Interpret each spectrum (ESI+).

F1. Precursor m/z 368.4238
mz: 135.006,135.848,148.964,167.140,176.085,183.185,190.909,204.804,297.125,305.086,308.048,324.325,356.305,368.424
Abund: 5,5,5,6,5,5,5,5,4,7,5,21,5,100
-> Best ion formula, uncertain: C25H54N+. This scan alone may not settle the call. RT 690 s.

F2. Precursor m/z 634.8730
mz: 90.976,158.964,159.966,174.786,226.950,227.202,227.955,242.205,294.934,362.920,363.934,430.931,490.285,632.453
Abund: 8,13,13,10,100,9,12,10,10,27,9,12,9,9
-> Reads as inorganic or metal-containing ion. This scan alone may not settle the call. RT 793 s.

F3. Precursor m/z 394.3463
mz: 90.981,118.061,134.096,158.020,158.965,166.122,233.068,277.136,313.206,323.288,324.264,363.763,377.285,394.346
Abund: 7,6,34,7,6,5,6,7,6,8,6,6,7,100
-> The ion is C28H44N+. This scan alone may not settle the call. RT 634 s.

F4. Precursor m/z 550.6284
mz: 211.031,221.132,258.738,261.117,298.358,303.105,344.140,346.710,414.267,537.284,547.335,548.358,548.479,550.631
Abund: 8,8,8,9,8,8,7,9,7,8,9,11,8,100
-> Best ion formula, uncertain: C38H80N+. RT 752 s.

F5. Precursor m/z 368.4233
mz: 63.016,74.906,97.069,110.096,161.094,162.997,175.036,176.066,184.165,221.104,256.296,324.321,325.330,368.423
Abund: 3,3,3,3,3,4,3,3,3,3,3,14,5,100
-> Best ion formula, uncertain: C25H54N+. This scan alone may not settle the call. RT 755 s.

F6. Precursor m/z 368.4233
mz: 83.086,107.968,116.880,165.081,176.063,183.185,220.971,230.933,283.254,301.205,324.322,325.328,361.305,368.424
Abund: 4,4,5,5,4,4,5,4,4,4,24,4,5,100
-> Best ion formula, uncertain: C25H54N+. This scan alone may not settle the call. RT 785 s.

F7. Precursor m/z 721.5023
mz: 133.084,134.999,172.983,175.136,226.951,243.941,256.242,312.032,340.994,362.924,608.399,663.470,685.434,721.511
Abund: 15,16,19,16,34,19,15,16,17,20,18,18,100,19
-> Best ion formula, uncertain: C38H74O10P+. This scan alone may not settle the call. Some main peaks are unassigned, so the spectrum may be mixed. RT 786 s.

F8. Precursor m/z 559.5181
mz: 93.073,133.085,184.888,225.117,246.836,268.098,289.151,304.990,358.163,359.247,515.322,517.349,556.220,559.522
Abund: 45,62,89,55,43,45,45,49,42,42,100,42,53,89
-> Best ion formula, uncertain: C34H68N2NaO2+. This ion alone may not settle the call. Some main peaks are unassigned, so the spectrum may be mixed. RT 665 s.

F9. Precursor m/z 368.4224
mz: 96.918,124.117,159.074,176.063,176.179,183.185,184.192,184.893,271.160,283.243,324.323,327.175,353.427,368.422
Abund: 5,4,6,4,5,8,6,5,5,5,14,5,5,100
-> Best ion formula, uncertain: C25H54N+. This scan alone may not settle the call. RT 722 s.

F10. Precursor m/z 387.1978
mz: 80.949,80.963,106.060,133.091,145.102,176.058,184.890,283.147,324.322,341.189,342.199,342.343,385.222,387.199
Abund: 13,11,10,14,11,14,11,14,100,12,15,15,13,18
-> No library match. Formula: undetermined. Neutral losses: CH2O2 to 341.189. Low-mass fragments fit 145.102 C11H13+. RT 646 s.

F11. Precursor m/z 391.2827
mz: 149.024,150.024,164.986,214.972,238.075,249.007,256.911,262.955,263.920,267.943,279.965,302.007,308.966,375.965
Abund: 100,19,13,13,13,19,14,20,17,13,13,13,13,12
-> Best ion formula, uncertain: C24H39O4+. This scan alone may not settle the call. Some main peaks are unassigned, so the spectrum may be mixed. RT 829 s.

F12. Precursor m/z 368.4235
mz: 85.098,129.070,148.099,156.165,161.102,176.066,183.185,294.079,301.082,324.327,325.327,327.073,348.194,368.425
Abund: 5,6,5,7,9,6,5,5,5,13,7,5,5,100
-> Best ion formula, uncertain: C25H54N+. This scan alone may not settle the call. RT 658 s.

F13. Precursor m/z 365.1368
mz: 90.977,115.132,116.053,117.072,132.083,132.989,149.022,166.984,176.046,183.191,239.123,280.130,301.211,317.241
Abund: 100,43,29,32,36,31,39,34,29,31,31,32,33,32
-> Best ion formula, uncertain: C20H22NaO5+. This scan alone may not settle the call. Some main peaks are unassigned, so the spectrum may be mixed. RT 728 s.

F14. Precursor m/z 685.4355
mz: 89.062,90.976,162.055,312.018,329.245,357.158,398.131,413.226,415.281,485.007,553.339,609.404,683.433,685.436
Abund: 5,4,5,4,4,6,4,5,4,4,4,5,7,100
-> The ion is C42H63NaO4P+. This ion alone may not settle the call. RT 784 s.

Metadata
MS platform: maXis
Study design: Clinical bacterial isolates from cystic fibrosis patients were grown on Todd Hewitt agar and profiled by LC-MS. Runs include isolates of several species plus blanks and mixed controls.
This injection: run type: blank
Title: CF Strains Todd Hewitt Agar
Accession: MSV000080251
